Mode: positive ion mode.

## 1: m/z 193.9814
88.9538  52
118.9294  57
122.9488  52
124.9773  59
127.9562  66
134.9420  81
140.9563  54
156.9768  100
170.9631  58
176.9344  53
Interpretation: Likely inorganic or metal-containing ion. Estimated probability 0.65. tR 1.3 min.

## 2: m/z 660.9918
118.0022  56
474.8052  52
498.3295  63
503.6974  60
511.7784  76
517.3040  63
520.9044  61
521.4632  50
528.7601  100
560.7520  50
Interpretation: Likely inorganic or metal-containing ion. Estimated probability 0.65. tR 1.4 min.

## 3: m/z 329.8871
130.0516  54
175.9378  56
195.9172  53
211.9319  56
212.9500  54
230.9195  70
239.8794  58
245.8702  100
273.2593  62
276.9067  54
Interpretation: Likely inorganic or metal-containing ion. Estimated probability 0.65. tR 1.5 min.

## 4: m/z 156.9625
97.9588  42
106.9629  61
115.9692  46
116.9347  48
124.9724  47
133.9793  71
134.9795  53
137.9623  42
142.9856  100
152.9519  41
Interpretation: Likely inorganic or metal-containing ion. Estimated probability 0.65. tR 1.5 min.

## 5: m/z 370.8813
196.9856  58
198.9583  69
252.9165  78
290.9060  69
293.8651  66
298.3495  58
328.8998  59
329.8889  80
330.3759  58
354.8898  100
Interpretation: Likely inorganic or metal-containing ion. Estimated probability 0.65. tR 1.5 min.

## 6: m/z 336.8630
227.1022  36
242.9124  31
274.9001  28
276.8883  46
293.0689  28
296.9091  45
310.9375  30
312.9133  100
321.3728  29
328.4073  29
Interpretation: Likely inorganic or metal-containing ion. Estimated probability 0.65. tR 1.5 min.

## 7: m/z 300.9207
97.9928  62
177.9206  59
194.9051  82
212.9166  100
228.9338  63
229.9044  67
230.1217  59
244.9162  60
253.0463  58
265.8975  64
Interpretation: Likely inorganic or metal-containing ion. Estimated probability 0.65. tR 2.0 min.

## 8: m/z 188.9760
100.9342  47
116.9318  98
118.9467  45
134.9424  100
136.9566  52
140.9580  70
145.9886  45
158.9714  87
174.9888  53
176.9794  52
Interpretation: Likely inorganic or metal-containing ion. Estimated probability 0.65. tR 2.6 min.

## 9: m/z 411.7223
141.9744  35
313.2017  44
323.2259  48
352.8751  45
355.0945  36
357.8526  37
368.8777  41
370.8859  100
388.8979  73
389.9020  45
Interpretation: Likely inorganic or metal-containing ion. Estimated probability 0.65. tR 2.6 min.

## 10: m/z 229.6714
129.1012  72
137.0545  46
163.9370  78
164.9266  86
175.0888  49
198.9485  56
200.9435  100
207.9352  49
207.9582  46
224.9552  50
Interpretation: Likely inorganic or metal-containing ion. Estimated probability 0.65. tR 2.9 min.

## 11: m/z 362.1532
219.0537  7
233.0810  7
247.0878  13
261.1058  100 <C14H14FN2O2+>
262.1102  17
273.1072  7
316.1497  13
318.1639  33 <C17H21FN3O2+ loss of CO2>
319.1687  9
320.8978  10
Interpretation: Tentatively Levofloxacin, CC1COc2c(N3CCN(C)CC3)c(F)cc3c(=O)c(C(=O)O)cn1c23 (C18H20FN3O4, [M+H]+). Estimated probability 0.62. tR 3.1 min.
Possible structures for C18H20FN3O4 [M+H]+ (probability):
- 62% Levofloxacin, CC1COc2c(N3CCN(C)CC3)c(F)cc3c(=O)c(C(=O)O)cn1c23
- 38% not listed

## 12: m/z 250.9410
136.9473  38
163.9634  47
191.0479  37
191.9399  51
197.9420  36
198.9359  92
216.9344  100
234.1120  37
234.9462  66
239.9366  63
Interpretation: Likely inorganic or metal-containing ion. Estimated probability 0.65. tR 3.3 min.

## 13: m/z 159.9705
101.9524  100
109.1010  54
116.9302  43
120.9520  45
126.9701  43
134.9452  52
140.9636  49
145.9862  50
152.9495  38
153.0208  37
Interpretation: Likely inorganic or metal-containing ion. Estimated probability 0.65. tR 3.4 min.

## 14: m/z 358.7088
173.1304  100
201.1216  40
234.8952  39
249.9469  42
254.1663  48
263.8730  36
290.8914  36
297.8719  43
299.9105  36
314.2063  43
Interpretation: Likely inorganic or metal-containing ion. Estimated probability 0.65. tR 3.4 min.

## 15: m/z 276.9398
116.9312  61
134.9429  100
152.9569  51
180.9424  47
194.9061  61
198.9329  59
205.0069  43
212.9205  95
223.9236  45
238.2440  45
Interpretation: Likely inorganic or metal-containing ion. Estimated probability 0.65. tR 3.5 min.

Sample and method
Source: Homo sapiens
Mass spectrometer: maXis
Preparation in this study: Mucus samples analysed by UPLC-MS/MS on a maXis QTOF instrument.
Material: lung mucus (sputum)
Project: CF sinusitis samples
